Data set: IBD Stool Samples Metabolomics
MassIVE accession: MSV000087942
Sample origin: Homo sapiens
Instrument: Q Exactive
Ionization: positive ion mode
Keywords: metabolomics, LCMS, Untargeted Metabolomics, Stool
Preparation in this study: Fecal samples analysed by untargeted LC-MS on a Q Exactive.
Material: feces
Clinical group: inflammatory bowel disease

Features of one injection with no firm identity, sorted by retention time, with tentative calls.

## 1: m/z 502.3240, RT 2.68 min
# > 50 %
86.0966 [C5H12N+]
# 10–50 %
70.0655 [C4H8N+] 72.0811 [C4H10N+] 74.0604 [C3H8NO+] 84.0446 [C4H6NO+] 84.0810 [C5H10N+] 89.0599 [C4H9O2+] 171.1129 [C8H15N2O2+] 173.1288 [C8H17N2O2+] 254.1501 [C12H20N3O3+]
Result: Ion formula probably C23H44N5O7+.

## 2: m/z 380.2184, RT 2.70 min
# > 50 %
86.0966 [C5H12N+] 120.0447 [C7H6NO+]
# 10–50 %
70.0655 [C4H8N+] 116.0710 [C5H10NO2+] 120.0811 [C8H10N+] 124.0761 [C7H10NO+] 187.1447 [C9H19N2O2+ (loss of C10H11NO3)] 196.0977 [C10H14NO3+ (loss of C9H16N2O2)] 214.1079 [C10H16NO4+ (loss of C9H14N2O)] 258.1146
Result: Tentatively Thr-Ile-Phe, CCC(C)C(NC(=O)C(N)C(C)O)C(=O)NC(Cc1ccccc1)C(=O)O or a related isomer (C19H29N3O5, [M+H]+). Likely class: Polypeptides.

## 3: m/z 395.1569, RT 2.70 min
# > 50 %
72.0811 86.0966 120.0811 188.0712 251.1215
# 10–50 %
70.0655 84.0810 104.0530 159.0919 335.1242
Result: Fragments with one fitting formula: 159.0919 C10H11N2+, 120.0811 C8H10N+, 86.0966 C5H12N+, 84.0810 C5H10N+, 72.0811 C4H10N+, 70.0655 C4H8N+. Formula candidates: C18H27N4O2S2+ (score 0.19, explains 93%). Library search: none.

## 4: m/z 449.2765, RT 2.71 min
# > 50 %
180.1023 [C10H14NO2+] 303.1706 [C17H23N2O3+ (loss of C6H14N2O2)]
# 10–50 %
72.0811 [C4H10N+] 86.0966 [C5H12N+] 120.0811 [C8H10N+] 124.0760 [C7H10NO+] 181.1057 304.1740
# ≤ 10 %
70.0655 [C4H8N+] 147.1132 [C6H15N2O2+]
Result: Ion formula probably C23H37N4O5+. This ion alone may not settle the call.

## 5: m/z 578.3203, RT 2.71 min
# > 50 %
70.0655 [C4H8N+] 136.0762 [C8H10NO+] 229.1549 [C11H21N2O3+]
# 10–50 %
72.0811 [C4H10N+] 84.0810 [C5H10N+] 86.0966 [C5H12N+] 120.0811 [C8H10N+] 208.0974 [C11H14NO3+] 230.1585
# ≤ 10 %
116.0708 [C5H10NO2+]
Result: Ion C28H44N5O8+, likely [M+H]+ of C28H43N5O8; structure open. Likely class: Polypeptides.

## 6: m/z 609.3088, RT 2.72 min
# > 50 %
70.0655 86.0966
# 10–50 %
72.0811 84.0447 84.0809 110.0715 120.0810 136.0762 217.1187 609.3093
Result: Fragments with one fitting formula: 136.0762 C8H10NO+, 120.0810 C8H10N+, 110.0715 C5H8N3+, 86.0966 C5H12N+, 84.0809 C5H10N+, 84.0447 C4H6NO+, 72.0811 C4H10N+, 70.0655 C4H8N+. No confident formula. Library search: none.

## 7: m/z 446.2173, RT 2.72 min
# > 50 %
221.0810 [C12H13O4+]
# 10–50 %
86.0966 [C5H12N+] 222.0844 387.1442 [C21H23O7+ (loss of C3H9N)]
# ≤ 10 %
70.0655 72.0811 [C4H10N+] 177.0550 [C10H9O3+] 187.1446 193.1342 446.2179 [C24H32NO7+ (precursor)]
Result: Ion formula probably C24H32NO7+.

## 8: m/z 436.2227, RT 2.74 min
# > 50 %
436.2234 [C25H30N3O4+ (precursor)]
# 10–50 %
70.0655 [C4H8N+] 72.0811 [C4H10N+] 86.0966 [C5H12N+] 120.0810 [C8H10N+] 180.1023 [C10H14NO2+] 265.0862 [C17H13O3+ (loss of C8H17N3O)] 276.1231 [C15H18NO4+ (loss of C10H12N2)] 291.0656 [C18H11O4+ (loss of C7H19N3)] 348.1234 [C21H18NO4+ (loss of C4H12N2)]
Result: Ion formula probably C25H30N3O4+. This scan alone may not settle the call.
Ranked candidates for C25H29N3O4 [M+H]+: Cadabicine, O=C1C=Cc2ccc(O)c(c2)Oc2ccc(cc2)C=CC(=O)NCCCNCCCCN1: 0.23 | O=C1C=Cc2ccc(cc2)Oc2cc(ccc2O)C=CC(=O)NCCCNCCCCN1 (in silico): 0.05 | not listed: 0.72

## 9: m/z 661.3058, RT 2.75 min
# > 50 %
70.0655 [C4H8N+] 86.0966 [C5H12N+]
# 10–50 %
72.0811 [C4H10N+] 84.0809 [C5H10N+] 120.0811 [C8H10N+] 129.1025 [C6H13N2O+] 143.1183 [C7H15N2O+] 215.1392 [C10H19N2O3+] 301.1526 [C15H22N2NaO3+]
# ≤ 10 %
172.0721 [C6H10N3O3+]
Result: Ion C30H46N4NaO11+, likely [M+Na]+ of C30H46N4O11; structure open. Likely class: Carboxylic acids and derivatives. This ion alone may not settle the call.

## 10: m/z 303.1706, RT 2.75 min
# > 50 %
180.1022 [C10H14NO2+ (loss of C7H9NO)]
# 10–50 %
89.0598 124.0760 [C7H10NO+ (loss of C10H13NO2)] 181.1056
# ≤ 10 %
73.0287 [C3H5O2+] 133.0863 138.0918 164.0706 [C9H10NO2+ (loss of C8H13NO)] 257.1287 303.1704 [C17H23N2O3+ (precursor)]
Result: Ion formula probably C17H23N2O3+.

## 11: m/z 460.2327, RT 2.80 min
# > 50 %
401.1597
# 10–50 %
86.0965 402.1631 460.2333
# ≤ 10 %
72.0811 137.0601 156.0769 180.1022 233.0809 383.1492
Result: Precursor loses C3H9N to 401.1597. Fragments with one fitting formula: 156.0769 C6H10N3O2+, 137.0601 C8H9O2+, 86.0965 C5H12N+, 72.0811 C4H10N+. Formula candidates: C25H34NO7+ (score 0.19, explains 78%). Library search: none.

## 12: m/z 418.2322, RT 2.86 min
# > 50 %
70.0655 [C4H8N+] 86.0966 [C5H12N+] 294.1578 [C15H22N2O4+•] 418.2342 [C20H33N3NaO5+ (precursor)]
# 10–50 %
84.0810 [C5H10N+] 115.0869 [C5H11N2O+] 116.0710 [C5H10NO2+] 166.0866 [C9H12NO2+] 171.1495 [C9H19N2O+] 293.1501 [C15H21N2O4+ (loss of C5H12NNaO)]
Result: Ion formula probably C20H33N3NaO5+. This ion alone may not settle the call.

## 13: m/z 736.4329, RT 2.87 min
# > 50 %
89.0598 [C4H9O2+] 133.0863 [C6H13O3+]
# 10–50 %
69.0339 [C4H5O+] 87.0442 [C4H7O2+] 99.0442 [C5H7O2+] 111.0443 [C6H7O2+] 155.0705 [C8H11O3+]
# ≤ 10 %
83.0493 [C5H7O+] 125.0600 [C7H9O2+] 177.1125 [C8H17O4+]
Result: Ion C32H66NO17+, likely [M+NH4]+ of C32H62O17; structure open.
Ranked candidates for C32H62O17 [M+NH4]+: OCCOCCOCCOCCOCCOCCOCCOC1COC2C(OCCOCCOCCOCCOCCOCCO)COC12 (in silico): 0.12 | not listed: 0.88

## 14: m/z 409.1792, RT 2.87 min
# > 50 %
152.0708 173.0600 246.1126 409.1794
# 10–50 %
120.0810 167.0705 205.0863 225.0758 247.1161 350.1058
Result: Precursor loses C3H9N to 350.1058. Formula candidates: C20H29N2O5S+ (score 0.64, explains 91%). If right, neutral C20H28N2O5S, [M+H]+. Assuming C20H29N2O5S+: fragment formulas: 350.1058 C17H20NO5S+, 246.1126 C14H16NO3+, 225.0758 C11H13O5+, 205.0863 C12H13O3+, 173.0600 C11H9O2+, 167.0705 C9H11O3+, 152.0708 C8H10NO2+, 120.0810 C8H10N+. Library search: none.

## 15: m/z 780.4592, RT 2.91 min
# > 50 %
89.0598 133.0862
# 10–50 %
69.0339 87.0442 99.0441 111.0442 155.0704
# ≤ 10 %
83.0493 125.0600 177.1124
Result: Fragments with one fitting formula: 155.0704 C8H11O3+, 133.0862 C6H13O3+, 125.0600 C7H9O2+, 111.0442 C6H7O2+, 99.0441 C5H7O2+, 89.0598 C4H9O2+, 87.0442 C4H7O2+, 83.0493 C5H7O+, 69.0339 C4H5O+. No confident formula. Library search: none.

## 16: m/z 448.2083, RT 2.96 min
# > 50 %
72.0811 [C4H10N+] 120.0811 [C8H10N+] 164.0707 [C9H10NO2+] 182.0817 [C9H12NO3+] 193.1342 [C11H17N2O+]
# 10–50 %
86.0966 [C5H12N+] 124.0760 [C7H10NO+] 180.1023 [C10H14NO2+] 308.1133 [C15H18NO6+ (loss of C7H12N2O)] 325.1397 [C15H21N2O6+ (loss of C7H9NO)]
Result: Ion C22H30N3O7+, likely [M+H]+ of C22H29N3O7; structure open.

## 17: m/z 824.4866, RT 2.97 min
# > 50 %
89.0598 [C4H9O2+] 133.0863 [C6H13O3+]
# 10–50 %
69.0339 [C4H5O+] 87.0442 [C4H7O2+] 99.0442 [C5H7O2+] 111.0443 [C6H7O2+] 155.0705 [C8H11O3+]
# ≤ 10 %
70.0655 86.0966 177.1124 [C8H17O4+]
Result: Ion formula probably C36H74NO19+.
Ranked candidates for C36H70O19 [M+NH4]+: OCCOCCOCCOCCOCCOCCOCCOCCOC1COC2C(OCCOCCOCCOCCOCCOCCOCCO)COC12 (in silico): 0.09 | OCCOCCOCCOCCOCCOCCOCCOCCOCCOC1COC2C(OCCOCCOCCOCCOCCOCCO)COC12 (in silico): 0.03 | not listed: 0.88

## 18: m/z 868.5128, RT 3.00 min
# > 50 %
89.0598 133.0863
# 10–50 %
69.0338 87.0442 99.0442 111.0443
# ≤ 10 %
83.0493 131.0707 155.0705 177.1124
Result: Fragments with one fitting formula: 155.0705 C8H11O3+, 133.0863 C6H13O3+, 131.0707 C6H11O3+, 111.0443 C6H7O2+, 99.0442 C5H7O2+, 89.0598 C4H9O2+, 87.0442 C4H7O2+, 83.0493 C5H7O+, 69.0338 C4H5O+. No confident formula. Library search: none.

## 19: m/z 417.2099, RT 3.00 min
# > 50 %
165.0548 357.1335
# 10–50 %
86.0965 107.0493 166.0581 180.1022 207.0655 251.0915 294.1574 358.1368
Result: Fragments with one fitting formula: 107.0493 C7H7O+, 86.0965 C5H12N+. No confident formula. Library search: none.

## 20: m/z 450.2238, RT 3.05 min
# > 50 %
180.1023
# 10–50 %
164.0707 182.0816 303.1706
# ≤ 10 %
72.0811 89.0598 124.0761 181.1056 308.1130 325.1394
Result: Formula candidates: C22H32N3O7+ (score 0.71, explains 96%). If right, neutral C22H31N3O7, [M+H]+. Assuming C22H32N3O7+: fragment formulas: 325.1394 C15H21N2O6+, 308.1130 C15H18NO6+, 303.1706 C17H23N2O3+, 182.0816 C9H12NO3+, 180.1023 C10H14NO2+, 164.0707 C9H10NO2+, 124.0761 C7H10NO+, 89.0598 C4H9O2+, 72.0811 C4H10N+. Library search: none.

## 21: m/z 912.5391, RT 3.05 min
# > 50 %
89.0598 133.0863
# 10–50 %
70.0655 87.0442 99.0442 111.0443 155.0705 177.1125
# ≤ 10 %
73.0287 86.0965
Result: Fragments with one fitting formula: 155.0705 C8H11O3+, 133.0863 C6H13O3+, 111.0443 C6H7O2+, 99.0442 C5H7O2+, 89.0598 C4H9O2+, 87.0442 C4H7O2+, 86.0965 C5H12N+, 73.0287 C3H5O2+, 70.0655 C4H8N+. No confident formula. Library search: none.

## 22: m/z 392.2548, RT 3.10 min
# > 50 %
86.0965 [C5H12N+] 120.0810 [C8H10N+] 233.1649 [C14H21N2O+ (loss of C7H13NO3)]
# 10–50 %
149.0235 [C8H5O3+] 199.1810 [C11H23N2O+ (loss of C10H11NO3)] 261.1599 [C15H21N2O2+ (loss of C6H13NO2)]
# ≤ 10 %
121.0843 150.0270 208.0972 [C11H14NO3+ (loss of C10H20N2O)] 234.1684
Result: Tentatively Leu-Phe-Ile, CCC(C)C(NC(=O)C(Cc1ccccc1)NC(=O)C(N)CC(C)C)C(=O)O or a related isomer (C21H33N3O4, [M+H]+).
Ranked candidates for C21H33N3O4 [M+H]+: Ile-Phe-Ile, CCC(C)C(N)C(=O)NC(Cc1ccccc1)C(=O)NC(C(=O)O)C(C)CC: 0.09 | Leu-Phe-Ile, CCC(C)C(NC(=O)C(Cc1ccccc1)NC(=O)C(N)CC(C)C)C(=O)O: 0.07 | Leu-Phe-Leu, CC(C)CC(N)C(=O)NC(Cc1ccccc1)C(=O)NC(CC(C)C)C(=O)O: 0.05 | Ile-Phe-Leu, CCC(C)C(N)C(=O)NC(Cc1ccccc1)C(=O)NC(CC(C)C)C(=O)O: 0.03 | not listed: 0.76

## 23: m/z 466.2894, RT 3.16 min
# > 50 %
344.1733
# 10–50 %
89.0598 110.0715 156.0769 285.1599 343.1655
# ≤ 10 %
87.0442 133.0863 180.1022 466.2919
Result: Fragments with one fitting formula: 156.0769 C6H10N3O2+, 133.0863 C6H13O3+, 110.0715 C5H8N3+, 89.0598 C4H9O2+. No confident formula. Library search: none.

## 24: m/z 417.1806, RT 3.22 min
# > 50 %
107.0493 [C7H7O+] 188.0710 [C11H10NO2+] 294.1126 [C18H16NO3+ (loss of C7H9NO)] 294.1364 [C18H18N2O2+•]
# 10–50 %
130.0655 [C9H8N+] 295.1160 295.1407
# ≤ 10 %
189.0744 311.1392 [C18H19N2O3+ (loss of C7H6O)] 400.1546 [C25H22NO4+ (loss of NH3)]
Result: Ion formula probably C25H25N2O4+.

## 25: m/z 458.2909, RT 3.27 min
# > 50 %
89.0598 166.0865 [C9H12NO2+] 180.1023 [C10H14NO2+] 414.3006 [C26H40NO3+ (loss of CO2)] 458.2908 [C27H40NO5+ (precursor)]
# 10–50 %
86.0966 [C5H12N+] 124.0760 [C7H10NO+] 303.1706 333.1450 415.3047
Result: Ion formula probably C27H40NO5+. This scan alone may not settle the call.

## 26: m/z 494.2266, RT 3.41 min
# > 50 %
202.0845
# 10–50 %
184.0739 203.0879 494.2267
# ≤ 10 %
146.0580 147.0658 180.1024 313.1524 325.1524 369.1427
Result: Fragments with one fitting formula: 147.0658 C6H11O4+. Formula candidates: C25H33N3NaO6+ (score 0.14, explains 94%). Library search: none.

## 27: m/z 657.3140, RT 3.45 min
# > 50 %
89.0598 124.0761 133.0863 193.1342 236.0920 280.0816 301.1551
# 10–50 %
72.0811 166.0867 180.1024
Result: Fragments with one fitting formula: 166.0867 C9H12NO2+, 133.0863 C6H13O3+, 124.0761 C7H10NO+, 89.0598 C4H9O2+, 72.0811 C4H10N+. Formula candidates: C33H45N4O10+ (score 0.14, explains 100%). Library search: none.

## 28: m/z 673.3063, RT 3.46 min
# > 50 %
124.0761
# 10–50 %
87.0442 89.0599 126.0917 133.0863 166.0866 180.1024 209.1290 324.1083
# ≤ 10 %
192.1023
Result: Fragments with one fitting formula: 133.0863 C6H13O3+, 126.0917 C7H12NO+, 124.0761 C7H10NO+, 89.0599 C4H9O2+, 87.0442 C4H7O2+. No confident formula. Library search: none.

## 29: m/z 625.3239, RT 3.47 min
# > 50 %
89.0598 133.0863 180.1023 [C10H14NO2+] 301.1549 [C17H21N2O3+] 303.1709 [C17H23N2O3+] 377.1711 [C19H25N2O6+]
# 10–50 %
87.0442 [C4H7O2+] 166.0865 [C9H12NO2+] 470.2280 [C25H32N3O6+ (loss of C8H13NO2)] 500.2392 [C26H34N3O7+ (loss of C7H11NO)]
Result: Ion formula probably C33H45N4O8+.

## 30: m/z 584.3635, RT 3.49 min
# > 50 %
81.0701 [C6H9+] 85.0285 [C4H5O2+] 89.0598 [C4H9O2+] 93.0548 [C3H9O3+] 123.1171 [C9H15+] 145.0498 [C6H9O4+] 163.0602 [C6H11O5+] 180.1022 [C10H14NO2+] 195.1385 [C12H19O2+] 277.2163 [C18H29O2+]
Result: Ion formula probably C27H54NO12+.

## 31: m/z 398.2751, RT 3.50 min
# > 50 %
59.0497 [C3H7O+] 131.0707 [C6H11O3+]
# 10–50 %
103.0391 [C4H7O3+] 103.0755 [C5H11O2+] 359.1049
# ≤ 10 %
57.0340 [C3H5O+] 70.0655 [C4H8N+] 117.0913 [C6H13O2+] 132.0740 377.1156
Result: Ion formula probably C18H40NO8+.

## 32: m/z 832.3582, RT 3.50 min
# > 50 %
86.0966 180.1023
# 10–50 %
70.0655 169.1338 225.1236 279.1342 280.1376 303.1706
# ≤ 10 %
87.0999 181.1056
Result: Fragments with one fitting formula: 169.1338 C9H17N2O+, 86.0966 C5H12N+, 70.0655 C4H8N+. No confident formula. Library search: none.

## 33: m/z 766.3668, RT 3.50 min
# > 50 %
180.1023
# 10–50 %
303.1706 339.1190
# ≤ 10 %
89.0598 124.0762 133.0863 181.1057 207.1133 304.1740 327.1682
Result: Fragments with one fitting formula: 124.0762 C7H10NO+, 89.0598 C4H9O2+. No confident formula. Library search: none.

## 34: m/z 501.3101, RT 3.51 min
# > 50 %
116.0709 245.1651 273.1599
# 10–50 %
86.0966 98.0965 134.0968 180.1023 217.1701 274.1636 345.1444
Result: Fragments with one fitting formula: 134.0968 C9H12N+, 116.0709 C5H10NO2+, 98.0965 C6H12N+, 86.0966 C5H12N+. No confident formula. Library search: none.
